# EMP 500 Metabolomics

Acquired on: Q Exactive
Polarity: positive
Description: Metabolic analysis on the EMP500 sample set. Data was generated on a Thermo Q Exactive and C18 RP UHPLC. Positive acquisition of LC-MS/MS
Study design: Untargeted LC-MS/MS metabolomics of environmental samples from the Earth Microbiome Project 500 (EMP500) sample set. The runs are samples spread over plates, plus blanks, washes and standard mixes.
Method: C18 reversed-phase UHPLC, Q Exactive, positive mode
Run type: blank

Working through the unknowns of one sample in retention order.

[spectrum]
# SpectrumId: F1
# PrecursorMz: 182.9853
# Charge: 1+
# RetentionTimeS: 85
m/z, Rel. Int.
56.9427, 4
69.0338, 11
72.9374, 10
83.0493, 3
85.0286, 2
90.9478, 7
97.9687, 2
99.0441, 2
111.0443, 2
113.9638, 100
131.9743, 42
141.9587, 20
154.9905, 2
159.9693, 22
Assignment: Reads as inorganic or metal-containing ion.

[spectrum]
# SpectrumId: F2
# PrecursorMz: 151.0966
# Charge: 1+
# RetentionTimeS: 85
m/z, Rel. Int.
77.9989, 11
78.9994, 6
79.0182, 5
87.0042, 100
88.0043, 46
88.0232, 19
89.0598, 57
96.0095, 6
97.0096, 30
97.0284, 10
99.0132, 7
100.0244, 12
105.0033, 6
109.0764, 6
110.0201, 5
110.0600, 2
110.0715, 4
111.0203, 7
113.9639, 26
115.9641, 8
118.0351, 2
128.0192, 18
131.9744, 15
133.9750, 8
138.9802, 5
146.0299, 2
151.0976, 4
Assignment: The ion is C6H15O4+. Some main peaks are unassigned, so the spectrum may be mixed.

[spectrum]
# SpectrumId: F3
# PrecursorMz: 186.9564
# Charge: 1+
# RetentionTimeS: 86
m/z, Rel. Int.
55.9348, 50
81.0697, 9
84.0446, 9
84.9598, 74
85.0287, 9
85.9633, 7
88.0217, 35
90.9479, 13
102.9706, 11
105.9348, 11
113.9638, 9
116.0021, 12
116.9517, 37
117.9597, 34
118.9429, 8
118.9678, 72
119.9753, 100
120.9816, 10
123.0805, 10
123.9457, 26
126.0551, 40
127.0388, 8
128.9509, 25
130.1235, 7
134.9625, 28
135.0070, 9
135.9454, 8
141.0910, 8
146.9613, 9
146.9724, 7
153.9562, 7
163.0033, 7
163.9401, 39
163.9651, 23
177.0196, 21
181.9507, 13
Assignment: Reads as inorganic or metal-containing ion.

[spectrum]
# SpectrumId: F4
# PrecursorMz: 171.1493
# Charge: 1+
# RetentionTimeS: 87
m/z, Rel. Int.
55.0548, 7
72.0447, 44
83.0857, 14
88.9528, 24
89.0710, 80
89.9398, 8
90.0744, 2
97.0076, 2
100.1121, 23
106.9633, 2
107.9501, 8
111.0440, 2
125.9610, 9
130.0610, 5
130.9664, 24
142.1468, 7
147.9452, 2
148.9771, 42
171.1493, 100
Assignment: Likely formula C9H18N2O ([M+H]+, ion C9H19N2O+).
Peak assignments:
55.0548 C4H7+
72.0447 C3H6NO+ (loss of C6H13N)
83.0857 C6H11+ (loss of C3H8N2O)
89.0710 C3H9N2O+ (loss of C6H10)
100.1121 C6H14N+ (loss of C3H5NO)
171.1493 C9H19N2O+ (precursor)
Possible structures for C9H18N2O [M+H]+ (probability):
3-Cyclohexyl-1,1-dimethylurea, CN(C)C(=O)NC1CCCCC1, p=16%
1-Cyclohexyl-3-ethylurea, CCNC(=O)NC1CCCCC1, p=4%
not listed, p=80%

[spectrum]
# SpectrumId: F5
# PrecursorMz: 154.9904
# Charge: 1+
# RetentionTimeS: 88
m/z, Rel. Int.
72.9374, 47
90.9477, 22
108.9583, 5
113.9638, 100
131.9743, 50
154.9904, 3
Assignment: Reads as inorganic or metal-containing ion.

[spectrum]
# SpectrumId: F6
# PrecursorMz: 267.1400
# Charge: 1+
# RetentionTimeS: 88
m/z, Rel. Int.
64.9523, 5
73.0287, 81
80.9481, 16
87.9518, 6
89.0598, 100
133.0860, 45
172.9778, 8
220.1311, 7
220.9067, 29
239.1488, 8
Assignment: By mass alone: 89.0598 C4H9O2+, 73.0287 C3H5O2+. Possible markers: 89.0598 (polyethylene glycol unit). No confident formula. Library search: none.

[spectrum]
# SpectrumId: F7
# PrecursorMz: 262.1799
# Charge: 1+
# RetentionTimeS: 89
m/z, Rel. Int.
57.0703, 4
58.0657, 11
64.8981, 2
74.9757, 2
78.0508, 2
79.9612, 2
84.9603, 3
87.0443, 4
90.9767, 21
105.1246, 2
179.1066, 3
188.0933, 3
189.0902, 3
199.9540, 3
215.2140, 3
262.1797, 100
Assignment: The ion is C16H24NO2+. This scan alone may not settle the call.

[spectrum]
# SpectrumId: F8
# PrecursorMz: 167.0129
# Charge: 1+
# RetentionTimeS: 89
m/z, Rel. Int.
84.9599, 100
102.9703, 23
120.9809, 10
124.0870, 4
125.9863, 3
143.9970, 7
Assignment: Reads as inorganic or metal-containing ion.

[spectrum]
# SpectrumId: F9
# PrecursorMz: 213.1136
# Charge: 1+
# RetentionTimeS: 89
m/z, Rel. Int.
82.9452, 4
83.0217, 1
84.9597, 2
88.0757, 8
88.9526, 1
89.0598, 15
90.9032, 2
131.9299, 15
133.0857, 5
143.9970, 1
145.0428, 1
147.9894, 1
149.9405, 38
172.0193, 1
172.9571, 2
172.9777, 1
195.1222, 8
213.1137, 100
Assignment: Reads as inorganic or metal-containing ion. This scan alone may not settle the call.

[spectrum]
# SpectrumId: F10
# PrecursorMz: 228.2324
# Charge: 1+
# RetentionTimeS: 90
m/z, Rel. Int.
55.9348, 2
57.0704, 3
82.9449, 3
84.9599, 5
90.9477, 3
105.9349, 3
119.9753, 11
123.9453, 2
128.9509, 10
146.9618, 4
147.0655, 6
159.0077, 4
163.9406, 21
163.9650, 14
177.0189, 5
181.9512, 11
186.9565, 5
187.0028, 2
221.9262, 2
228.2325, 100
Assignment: Reads as inorganic or metal-containing ion.

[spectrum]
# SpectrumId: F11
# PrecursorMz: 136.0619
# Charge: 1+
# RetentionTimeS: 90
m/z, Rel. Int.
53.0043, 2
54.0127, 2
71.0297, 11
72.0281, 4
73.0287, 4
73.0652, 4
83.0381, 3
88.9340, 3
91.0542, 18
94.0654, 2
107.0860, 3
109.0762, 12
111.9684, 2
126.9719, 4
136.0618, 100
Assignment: Tentative composition C5H6N5+. This scan alone may not settle the call.

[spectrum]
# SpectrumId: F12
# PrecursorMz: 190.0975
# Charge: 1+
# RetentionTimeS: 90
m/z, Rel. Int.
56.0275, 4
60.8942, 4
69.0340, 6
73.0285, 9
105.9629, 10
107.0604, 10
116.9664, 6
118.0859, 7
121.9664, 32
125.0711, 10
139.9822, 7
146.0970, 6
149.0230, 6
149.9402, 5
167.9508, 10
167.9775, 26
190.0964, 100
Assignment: The ion is C10H12N3O+. This scan alone may not settle the call.

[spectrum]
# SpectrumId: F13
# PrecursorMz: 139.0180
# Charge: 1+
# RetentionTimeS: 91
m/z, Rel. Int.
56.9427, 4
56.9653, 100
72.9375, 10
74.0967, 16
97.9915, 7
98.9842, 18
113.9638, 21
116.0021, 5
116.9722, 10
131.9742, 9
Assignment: Reads as inorganic or metal-containing ion. This scan alone may not settle the call.

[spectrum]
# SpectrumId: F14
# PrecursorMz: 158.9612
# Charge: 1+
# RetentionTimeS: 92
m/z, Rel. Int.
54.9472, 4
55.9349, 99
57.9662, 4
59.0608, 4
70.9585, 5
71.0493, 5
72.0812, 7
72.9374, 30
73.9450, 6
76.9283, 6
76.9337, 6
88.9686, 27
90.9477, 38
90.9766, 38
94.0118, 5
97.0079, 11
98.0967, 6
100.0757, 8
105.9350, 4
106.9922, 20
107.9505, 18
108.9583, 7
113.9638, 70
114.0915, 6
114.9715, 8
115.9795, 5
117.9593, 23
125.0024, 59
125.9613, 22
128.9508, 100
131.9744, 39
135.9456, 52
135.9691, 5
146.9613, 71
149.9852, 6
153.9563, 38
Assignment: Reads as inorganic or metal-containing ion.

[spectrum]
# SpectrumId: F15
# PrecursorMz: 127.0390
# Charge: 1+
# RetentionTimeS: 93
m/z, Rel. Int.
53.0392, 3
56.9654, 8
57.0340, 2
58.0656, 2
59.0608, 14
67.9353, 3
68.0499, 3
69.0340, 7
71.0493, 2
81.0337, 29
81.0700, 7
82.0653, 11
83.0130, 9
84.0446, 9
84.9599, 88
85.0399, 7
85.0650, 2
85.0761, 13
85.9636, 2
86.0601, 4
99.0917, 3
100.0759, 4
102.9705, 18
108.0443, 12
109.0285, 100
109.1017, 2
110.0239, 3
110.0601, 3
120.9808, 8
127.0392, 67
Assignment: The ion is C6H7O3+. This scan alone may not settle the call.

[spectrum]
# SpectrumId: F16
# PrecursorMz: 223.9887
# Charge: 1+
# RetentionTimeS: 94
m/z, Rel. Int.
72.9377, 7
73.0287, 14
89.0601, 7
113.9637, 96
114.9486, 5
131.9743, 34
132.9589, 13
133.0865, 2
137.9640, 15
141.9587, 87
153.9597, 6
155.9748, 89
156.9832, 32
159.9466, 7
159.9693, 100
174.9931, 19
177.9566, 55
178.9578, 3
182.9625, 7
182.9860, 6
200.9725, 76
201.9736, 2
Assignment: Reads as inorganic or metal-containing ion.
